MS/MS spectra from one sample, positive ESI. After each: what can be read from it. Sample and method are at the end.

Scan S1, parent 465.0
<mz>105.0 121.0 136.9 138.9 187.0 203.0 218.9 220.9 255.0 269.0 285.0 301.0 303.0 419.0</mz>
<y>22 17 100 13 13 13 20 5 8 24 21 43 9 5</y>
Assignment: Reads as inorganic or metal-containing ion. Estimated probability 0.80. Retention 18.0 min. Collision energy 20.

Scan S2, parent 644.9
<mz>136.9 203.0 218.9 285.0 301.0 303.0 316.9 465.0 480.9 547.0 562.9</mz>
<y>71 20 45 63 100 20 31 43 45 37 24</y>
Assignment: Reads as inorganic or metal-containing ion. Estimated probability 0.80. Retention 18.2 min. Collision energy 20.

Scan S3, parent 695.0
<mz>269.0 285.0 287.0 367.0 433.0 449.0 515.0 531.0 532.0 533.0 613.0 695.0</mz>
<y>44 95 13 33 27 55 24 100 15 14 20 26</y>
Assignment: Reads as inorganic or metal-containing ion. A better scan would help confirm this. Estimated probability 0.76. Retention 18.0 min. Collision energy 20.

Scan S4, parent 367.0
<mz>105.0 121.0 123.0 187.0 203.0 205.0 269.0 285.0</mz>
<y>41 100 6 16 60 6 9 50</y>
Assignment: Reads as inorganic or metal-containing ion. Estimated probability 0.80. Retention 17.9 min. Collision energy 20.

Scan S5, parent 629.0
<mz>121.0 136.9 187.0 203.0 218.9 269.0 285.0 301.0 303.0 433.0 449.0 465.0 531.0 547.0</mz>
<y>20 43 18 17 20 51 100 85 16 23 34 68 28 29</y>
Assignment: Reads as inorganic or metal-containing ion. Estimated probability 0.80. Retention 18.0 min. Collision energy 20.

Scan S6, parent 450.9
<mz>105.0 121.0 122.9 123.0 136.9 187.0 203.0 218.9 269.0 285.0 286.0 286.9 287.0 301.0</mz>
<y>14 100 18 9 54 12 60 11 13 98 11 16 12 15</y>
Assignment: Reads as inorganic or metal-containing ion. Estimated probability 0.80. Retention 18.2 min. Collision energy 20.

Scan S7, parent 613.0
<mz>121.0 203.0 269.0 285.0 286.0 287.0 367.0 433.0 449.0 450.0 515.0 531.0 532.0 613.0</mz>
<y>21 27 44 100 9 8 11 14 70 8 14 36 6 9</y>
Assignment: Reads as inorganic or metal-containing ion. A better scan would help confirm this. Estimated probability 0.76. Retention 18.0 min. Collision energy 20.

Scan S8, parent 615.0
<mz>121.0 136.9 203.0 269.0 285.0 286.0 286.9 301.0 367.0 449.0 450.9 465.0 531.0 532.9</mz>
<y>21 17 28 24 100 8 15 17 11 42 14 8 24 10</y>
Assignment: Reads as inorganic or metal-containing ion. Estimated probability 0.80. Retention 18.2 min. Collision energy 20.

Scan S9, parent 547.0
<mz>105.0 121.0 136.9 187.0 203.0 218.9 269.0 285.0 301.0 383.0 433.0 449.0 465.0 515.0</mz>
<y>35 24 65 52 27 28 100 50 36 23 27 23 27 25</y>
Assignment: Reads as inorganic or metal-containing ion. Estimated probability 0.80. Retention 18.0 min. Collision energy 20.

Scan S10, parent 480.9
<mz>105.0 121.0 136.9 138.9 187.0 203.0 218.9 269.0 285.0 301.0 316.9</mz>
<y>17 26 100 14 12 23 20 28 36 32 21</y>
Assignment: Reads as inorganic or metal-containing ion. Estimated probability 0.80. Retention 18.2 min. Collision energy 20.

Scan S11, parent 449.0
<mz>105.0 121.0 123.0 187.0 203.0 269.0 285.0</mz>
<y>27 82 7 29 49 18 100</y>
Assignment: Reads as inorganic or metal-containing ion. Estimated probability 0.80. Retention 17.9 min. Collision energy 20.

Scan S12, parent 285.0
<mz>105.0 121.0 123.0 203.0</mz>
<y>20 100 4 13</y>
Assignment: Reads as inorganic or metal-containing ion. Estimated probability 0.80. Retention 17.9 min. Collision energy 20.

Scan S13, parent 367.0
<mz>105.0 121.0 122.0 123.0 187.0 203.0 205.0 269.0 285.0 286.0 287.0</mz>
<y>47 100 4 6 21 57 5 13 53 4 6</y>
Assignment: Reads as inorganic or metal-containing ion. Estimated probability 0.80. Retention 18.0 min. Collision energy 20.

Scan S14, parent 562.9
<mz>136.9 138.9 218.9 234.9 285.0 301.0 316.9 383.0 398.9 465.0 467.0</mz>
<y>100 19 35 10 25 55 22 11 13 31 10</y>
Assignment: Reads as inorganic or metal-containing ion. A better scan would help confirm this. Estimated probability 0.78. Retention 18.3 min. Collision energy 20.

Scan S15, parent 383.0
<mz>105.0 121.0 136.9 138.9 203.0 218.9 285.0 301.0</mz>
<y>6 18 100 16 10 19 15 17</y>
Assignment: Reads as inorganic or metal-containing ion. Estimated probability 0.80. Retention 18.1 min. Collision energy 20.

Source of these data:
Organism: Homo sapiens
Instrument: Bruker Impact II QqTOF
Preparation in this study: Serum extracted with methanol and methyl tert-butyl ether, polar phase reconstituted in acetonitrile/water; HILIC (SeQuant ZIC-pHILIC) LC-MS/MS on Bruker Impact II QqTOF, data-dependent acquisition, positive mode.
Clinical group: compensated NAFLD-related cirrhosis
Method: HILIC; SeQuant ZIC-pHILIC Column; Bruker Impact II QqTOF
Material: serum
Sample metadata: chromatography: HILIC; SeQuant ZIC-pHILIC Column
Data set: Cirrhosis-related metabolomics study
